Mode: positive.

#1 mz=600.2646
123.041:7 181.050:7[C9H9O4+] 219.106:5 249.112:100[C14H17O4+] 250.118:12 251.126:8[C14H19O4+] 283.151:34[C22H19+] 284.153:14 291.120:10[C23H15+] 337.105:23 338.117:8 407.055:10
Interpretation: [M+NH4]+ of C28H38O13; a weak lead is Lyoniresinol 9'-glucoside, COc1cc(C2c3c(cc(OC)c(O)c3OC)CC(CO)C2COC2OC(CO)C(O)C(O)C2O)cc(OC)c1O or something close to it. tR 3.2 min.
Ranked candidates for C28H38O13 [M+NH4]+: Lyoniresinol 9'-glucoside, COc1cc(C2c3c(cc(OC)c(O)c3OC)CC(CO)C2COC2OC(CO)C(O)C(O)C2O)cc(OC)c1O (51%); Lyoniresinol 9-glucoside, COc1cc(C2c3c(cc(OC)c(O)c3OC)CC(COC3OC(CO)C(O)C(O)C3O)C2CO)cc(OC)c1O (5%); COc1cc(C2c3cc(OC)c(OC4OC(CO)C(O)C(O)C4O)c(OC)c3CC(CO)C2CO)cc(OC)c1O (3%); something else (41%)

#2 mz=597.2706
121.065:12[C8H9O+] 189.126:9 193.121:10 207.137:11 211.134:10[C12H19O3+] 217.122:39 235.132:37 236.135:9 253.142:37 281.133:14 283.151:32 289.166:9 337.104:100 338.105:17
Interpretation: C29H37N6O8+; most likely C29H36N6O8 as [M+H]+. No structure assigned. A better scan would help confirm this. tR 3.3 min.

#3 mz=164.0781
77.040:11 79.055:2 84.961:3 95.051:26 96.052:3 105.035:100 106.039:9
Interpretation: The ion is C10H11O2+. What was isolated is the M+1 isotope of that ion. tR 4.4 min.

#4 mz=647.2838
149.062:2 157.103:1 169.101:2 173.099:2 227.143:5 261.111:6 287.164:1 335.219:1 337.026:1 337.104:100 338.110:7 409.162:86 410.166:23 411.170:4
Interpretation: Tentative composition C30H47O15+. Another ion of the same compound would help confirm this. tR 5.4 min.

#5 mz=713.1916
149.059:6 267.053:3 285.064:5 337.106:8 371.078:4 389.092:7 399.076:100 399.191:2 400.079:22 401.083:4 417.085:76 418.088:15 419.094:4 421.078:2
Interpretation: Tentative formulas, best first: C31H37O19+ (score 0.58, explains 97%). If right, neutral C31H36O19, [M+H]+. Assuming C31H37O19+: assigned ions: 285.064 C12H13O8+, 149.059 C9H9O2+. tR 6.1 min.

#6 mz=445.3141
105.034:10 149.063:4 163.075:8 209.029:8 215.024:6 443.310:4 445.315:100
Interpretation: Tentative composition C22H46NaO7+. Another ion of the same compound would help confirm this. tR 6.6 min.

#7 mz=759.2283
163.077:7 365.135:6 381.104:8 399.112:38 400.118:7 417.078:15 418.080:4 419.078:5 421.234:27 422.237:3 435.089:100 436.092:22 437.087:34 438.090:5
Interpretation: Tentative formulas, best first: C32H43N2O17S+ (score 0.09, explains 100%). tR 6.8 min.

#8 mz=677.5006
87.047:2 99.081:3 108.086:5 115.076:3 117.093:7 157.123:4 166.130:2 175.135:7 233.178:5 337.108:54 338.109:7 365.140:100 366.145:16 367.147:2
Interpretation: Tentative composition C37H70N2NaO7+. A better scan would help confirm this. tR 9.0 min.

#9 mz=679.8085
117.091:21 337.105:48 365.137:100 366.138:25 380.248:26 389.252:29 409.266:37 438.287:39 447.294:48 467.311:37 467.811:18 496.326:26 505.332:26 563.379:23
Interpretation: Unknown. tR 11.4 min.

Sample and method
Organism: Homo sapiens
MS platform: maXis
Preparation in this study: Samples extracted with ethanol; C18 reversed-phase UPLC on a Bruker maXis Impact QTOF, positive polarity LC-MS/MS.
Material: skin swab
Clinical group: healthy late preterm infant
Method: C18 RP-UPLC maXis Impact positive mode
